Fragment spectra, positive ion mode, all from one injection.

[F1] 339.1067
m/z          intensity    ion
91.054       14           C7H7+
119.019      5
119.049      37           C8H7O+
147.044      100          C9H7O2+
223.066      6
[M+H]+ of C16H18O8; a weak lead is 4-P-Coumaroylquinic acid, O=C(C=Cc1ccc(O)cc1)OC1C(O)CC(O)(C(=O)O)CC1O or something close to it. CE 27.5.
Candidates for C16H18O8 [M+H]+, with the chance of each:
- O=C(C=Cc1ccc(O)cc1)OC1CC(O)(C(=O)O)CC(O)C1O (0.30)
- 4-P-Coumaroylquinic acid, O=C(C=Cc1ccc(O)cc1)OC1C(O)CC(O)(C(=O)O)CC1O (0.12)
- something else (0.58)

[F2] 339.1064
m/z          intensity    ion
91.054       17           C7H7+
119.049      44           C8H7O+
147.044      100          C9H7O2+
Tentatively O=C(C=Cc1ccc(O)cc1)OC1CC(O)(C(=O)O)CC(O)C1O (C16H18O8, [M+H]+). CE 27.5.
Candidates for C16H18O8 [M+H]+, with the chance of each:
- O=C(C=Cc1ccc(O)cc1)OC1CC(O)(C(=O)O)CC(O)C1O (0.50)
- 4-P-Coumaroylquinic acid, O=C(C=Cc1ccc(O)cc1)OC1C(O)CC(O)(C(=O)O)CC1O (0.12)
- something else (0.38)

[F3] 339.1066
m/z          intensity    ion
91.054       12           C7H7+
119.049      36           C8H7O+
147.044      100          C9H7O2+
Tentatively O=C(C=Cc1ccc(O)cc1)OC1CC(O)(C(=O)O)CC(O)C1O (C16H18O8, [M+H]+). CE 27.5.
Candidates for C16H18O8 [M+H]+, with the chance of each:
- O=C(C=Cc1ccc(O)cc1)OC1CC(O)(C(=O)O)CC(O)C1O (0.50)
- 4-P-Coumaroylquinic acid, O=C(C=Cc1ccc(O)cc1)OC1C(O)CC(O)(C(=O)O)CC1O (0.12)
- something else (0.38)

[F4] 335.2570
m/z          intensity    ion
55.055       31           C4H7+
57.034       24           C3H5O+
67.055       100          C5H7+
69.070       23           C5H9+
79.055       58           C6H7+
81.070       94           C6H9+
91.055       22           C7H7+
93.070       59           C7H9+
95.086       58           C7H11+
105.070      11           C8H9+
107.086      33           C8H11+
109.101      14           C8H13+
119.085      8            C9H11+
121.101      19           C9H13+
131.085      7            C10H11+
133.101      7            C10H13+
149.132      8            C11H17+
188.844      6
189.066      6
335.257      98           C21H35O3+ (precursor)
A weak lead: MG 18:3, C21H36O4, [M+H-H2O]+. CE 27.5.

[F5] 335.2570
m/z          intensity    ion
55.055       28           C4H7+
57.034       24           C3H5O+
67.055       100          C5H7+
69.070       24           C5H9+
79.055       48           C6H7+
81.070       96           C6H9+
91.054       31           C7H7+
93.070       50           C7H9+
95.049       6            C6H7O+
95.086       73           C7H11+
105.070      15           C8H9+
107.086      23           C8H11+
109.101      20           C8H13+
119.085      10           C9H11+
121.101      14           C9H13+
131.085      11           C10H11+
135.116      9            C10H15+
149.132      8            C11H17+
335.257      83           C21H35O3+ (precursor)
A weak lead: MG 18:3, C21H36O4, [M+H-H2O]+. CE 27.5.

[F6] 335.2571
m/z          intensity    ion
55.055       26           C4H7+
57.034       29           C3H5O+
67.055       100          C5H7+
69.071       20           C5H9+
72.045       4
79.055       45           C6H7+
81.070       72           C6H9+
83.086       9            C6H11+
91.055       20           C7H7+
93.070       44           C7H9+
95.049       4            C6H7O+
95.086       50           C7H11+
105.070      15           C8H9+
107.086      21           C8H11+
109.101      16           C8H13+
119.085      11           C9H11+
121.101      17           C9H13+
123.117      5            C9H15+
131.085      8            C10H11+
133.100      9            C10H13+
135.117      10           C10H15+
145.101      5            C11H13+
261.221      4            C18H29O+ (loss of C3H6O2)
335.256      82           C21H35O3+ (precursor)
A weak lead: MG 18:3, C21H36O4, [M+H-H2O]+. CE 27.5.

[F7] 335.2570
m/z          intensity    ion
55.055       27           C4H7+
57.034       17           C3H5O+
67.055       100          C5H7+
69.070       24           C5H9+
79.055       47           C6H7+
81.070       92           C6H9+
91.054       17           C7H7+
93.070       40           C7H9+
95.049       4            C6H7O+
95.086       65           C7H11+
105.070      15           C8H9+
107.086      15           C8H11+
109.101      16           C8H13+
119.085      13           C9H11+
121.101      14           C9H13+
123.117      4            C9H15+
131.085      7            C10H11+
135.116      6            C10H15+
147.116      4
149.132      4            C11H17+
335.257      67           C21H35O3+ (precursor)
A weak lead: MG 18:3, C21H36O4, [M+H-H2O]+. CE 27.5.

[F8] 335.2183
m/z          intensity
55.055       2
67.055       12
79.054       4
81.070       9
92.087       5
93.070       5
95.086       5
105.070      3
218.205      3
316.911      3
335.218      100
By mass alone: 105.070 C8H9+, 95.086 C7H11+, 93.070 C7H9+, 81.070 C6H9+, 79.054 C6H7+, 67.055 C5H7+. Candidate ion formulas, none certain: C18H32NaO4+ (67% of fragment height). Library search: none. CE 27.5.

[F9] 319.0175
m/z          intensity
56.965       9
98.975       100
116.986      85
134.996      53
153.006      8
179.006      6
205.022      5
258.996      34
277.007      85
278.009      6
Reads as calcium adduct ion (CaC13H13NO4S+). CE 27.5.

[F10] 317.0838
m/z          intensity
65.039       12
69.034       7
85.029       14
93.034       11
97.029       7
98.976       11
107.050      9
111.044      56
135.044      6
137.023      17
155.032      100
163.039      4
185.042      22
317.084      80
Mass differences fit C5H8O4 to 185.042, C6H10O5 to 155.032. Candidate ion formulas, none certain: C11H18NaO9+ (76% of fragment height). Top candidate: [M+Na]+ of C11H18O9. If C11H18NaO9+: assigned ions: 185.042 C6H10NaO5+, 163.039 C9H7O3+, 155.032 C5H8NaO4+, 137.023 C7H5O3+, 135.044 C8H7O2+, 111.044 C6H7O2+, 107.050 C7H7O+, 97.029 C5H5O2+, 93.034 C6H5O+, 85.029 C4H5O2+, 69.034 C4H5O+, 65.039 C5H5+. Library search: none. CE 27.5.

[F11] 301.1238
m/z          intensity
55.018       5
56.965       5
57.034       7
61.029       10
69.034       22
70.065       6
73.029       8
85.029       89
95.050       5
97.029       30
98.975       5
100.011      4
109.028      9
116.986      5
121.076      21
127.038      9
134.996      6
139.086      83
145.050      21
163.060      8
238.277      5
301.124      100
By mass alone: 163.060 C6H11O5+, 145.050 C6H9O4+, 109.028 C6H5O2+, 97.029 C5H5O2+, 95.050 C6H7O+, 85.029 C4H5O2+, 70.065 C4H8N+, 69.034 C4H5O+. Candidate ion formulas, none certain: C9H21N2O9+ (69% of fragment height). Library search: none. CE 27.5.

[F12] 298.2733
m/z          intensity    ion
55.055       5            C4H7+
57.034       4            C3H5O+
58.066       3            C3H8N+
67.055       22           C5H7+
69.070       3            C5H9+
70.066       4            C4H8N+
72.081       39           C4H10N+
79.055       12           C6H7+
81.070       17           C6H9+
84.081       5            C5H10N+
85.089       12
91.054       6            C7H7+
93.070       12           C7H9+
95.086       12           C7H11+
98.097       11           C6H12N+
105.070      4            C8H9+
107.085      5            C8H11+
109.101      5            C8H13+
119.085      3            C9H11+
121.101      3            C9H13+
280.262      58           C18H34NO+ (loss of H2O)
298.273      100          C18H36NO2+ (precursor)
Likely formula C18H35NO2 ([M+H]+, ion C18H36NO2+). CE 27.5.
Candidates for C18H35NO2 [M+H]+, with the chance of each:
- Lepadin D, CCCC(O)CCCCC1CCCC2NC(C)C(O)CC12 (0.21)
- CC(=O)C(C)CCCCCCCCC1CCC(O)C(C)N1 (0.06)
- CCC(=O)CCCCCCCCCC1CCC(O)C(C)N1 (0.04)
- something else (0.69)

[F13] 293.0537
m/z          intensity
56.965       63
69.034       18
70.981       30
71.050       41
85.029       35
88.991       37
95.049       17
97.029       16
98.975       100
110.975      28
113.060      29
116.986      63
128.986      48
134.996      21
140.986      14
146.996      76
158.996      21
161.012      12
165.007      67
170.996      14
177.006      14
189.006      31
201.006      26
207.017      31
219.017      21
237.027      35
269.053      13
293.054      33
Reads as calcium adduct ion (CaC9H17O8+). CE 27.5.

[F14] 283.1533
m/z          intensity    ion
55.019       45           C3H3O+
55.055       100          C4H7+
57.034       90           C3H5O+
57.071       10           C4H9+
67.055       44           C5H7+
71.050       18           C4H7O+
79.055       69           C6H7+
81.034       26           C5H5O+
81.070       63           C6H9+
83.013       50           C4H3O2+
83.050       47           C5H7O+
83.086       37           C6H11+
91.054       45           C7H7+
93.070       87           C7H9+
95.049       28           C6H7O+
95.086       25           C7H11+
105.070      22           C8H9+
107.086      41           C8H11+
109.065      17           C7H9O+
117.070      21           C9H9+
119.085      11           C9H11+
121.101      18           C9H13+
123.080      10           C8H11O+
135.116      25           C10H15+
145.101      31           C11H13+
163.111      61           C11H15O+
209.116      19           C12H17O3+ (loss of C3H6O2)
283.153      88           C15H23O5+ (precursor)
Likely formula C15H22O5 ([M+H]+, ion C15H23O5+). CE 27.5.

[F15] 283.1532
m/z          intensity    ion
55.019       50           C3H3O+
55.055       100          C4H7+
57.034       85           C3H5O+
67.055       44           C5H7+
69.070       17           C5H9+
71.050       17           C4H7O+
79.055       62           C6H7+
81.034       20           C5H5O+
81.070       62           C6H9+
83.013       50           C4H3O2+
83.050       47           C5H7O+
83.086       37           C6H11+
91.054       39           C7H7+
93.070       84           C7H9+
95.050       30           C6H7O+
95.086       28           C7H11+
105.070      33           C8H9+
107.049      22           C7H7O+
107.086      33           C8H11+
109.065      19           C7H9O+
117.070      22           C9H9+
119.085      22           C9H11+
121.101      18           C9H13+
123.080      21           C8H11O+
135.116      25           C10H15+
145.100      29           C11H13+
163.111      51           C11H15O+
283.153      98           C15H23O5+ (precursor)
Likely formula C15H22O5 ([M+H]+, ion C15H23O5+). CE 27.5.

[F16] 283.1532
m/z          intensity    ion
55.019       45           C3H3O+
55.055       93           C4H7+
57.034       85           C3H5O+
67.055       40           C5H7+
71.050       13           C4H7O+
79.055       73           C6H7+
81.034       27           C5H5O+
81.070       70           C6H9+
83.013       40           C4H3O2+
83.050       45           C5H7O+
83.086       42           C6H11+
91.054       36           C7H7+
92.087       21
93.070       76           C7H9+
95.086       35           C7H11+
105.070      22           C8H9+
107.049      13           C7H7O+
107.085      26           C8H11+
109.065      13           C7H9O+
117.070      31           C9H9+
119.085      22           C9H11+
121.101      26           C9H13+
123.080      21           C8H11O+
145.101      33           C11H13+
163.111      54           C11H15O+
209.117      12           C12H17O3+ (loss of C3H6O2)
242.247      31
283.153      100          C15H23O5+ (precursor)
Likely formula C15H22O5 ([M+H]+, ion C15H23O5+). CE 27.5.

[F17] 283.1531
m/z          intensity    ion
55.019       57           C3H3O+
55.055       98           C4H7+
57.034       93           C3H5O+
67.055       37           C5H7+
69.071       16           C5H9+
79.055       71           C6H7+
81.034       28           C5H5O+
81.070       62           C6H9+
83.013       60           C4H3O2+
83.049       57           C5H7O+
83.086       50           C6H11+
91.054       56           C7H7+
93.070       84           C7H9+
95.049       25           C6H7O+
95.086       20           C7H11+
105.070      40           C8H9+
107.049      29           C7H7O+
107.086      37           C8H11+
109.065      28           C7H9O+
117.070      29           C9H9+
119.085      20           C9H11+
121.101      21           C9H13+
123.081      23           C8H11O+
135.117      22           C10H15+
145.101      36           C11H13+
163.111      65           C11H15O+
209.116      16           C12H17O3+ (loss of C3H6O2)
283.153      100          C15H23O5+ (precursor)
Likely formula C15H22O5 ([M+H]+, ion C15H23O5+). CE 27.5.

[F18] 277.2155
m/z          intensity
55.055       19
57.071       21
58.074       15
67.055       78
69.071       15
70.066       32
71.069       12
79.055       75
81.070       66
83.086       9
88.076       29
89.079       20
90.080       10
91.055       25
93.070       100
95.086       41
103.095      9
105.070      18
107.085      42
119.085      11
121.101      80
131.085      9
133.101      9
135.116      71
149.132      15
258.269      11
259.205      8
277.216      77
By mass alone: 149.132 C11H17+, 135.116 C10H15+, 133.101 C10H13+, 131.085 C10H11+, 121.101 C9H13+, 119.085 C9H11+, 107.085 C8H11+, 105.070 C8H9+, 95.086 C7H11+, 93.070 C7H9+, 91.055 C7H7+, 83.086 C6H11+, 81.070 C6H9+, 79.055 C6H7+, 70.066 C4H8N+. Commonly read as 91.055 (benzyl or tropylium), 70.066 (proline immonium), though other structures fit. No confident formula. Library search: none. CE 27.5.

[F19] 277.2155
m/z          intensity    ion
55.055       20           C4H7+
67.055       31           C5H7+
69.070       14           C5H9+
79.055       76           C6H7+
81.070       30           C6H9+
83.086       5            C6H11+
91.054       35           C7H7+
93.070       100          C7H9+
95.049       11           C6H7O+
95.086       19           C7H11+
105.070      13           C8H9+
107.086      40           C8H11+
109.101      11           C8H13+
119.085      9            C9H11+
121.101      29           C9H13+
133.101      9            C10H13+
135.116      30           C10H15+
147.116      5            C11H15+
149.132      10           C11H17+
277.215      33           C18H29O2+ (precursor)
Probably FA 18:3;O, C18H30O3, as [M+H-H2O]+. CE 27.5.

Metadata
Species named by the depositors: Nerium oleander
Acquired on: Q Exactive
Project: Reference metabolome of Nerium oleander, several tissues, redundant spectra removed
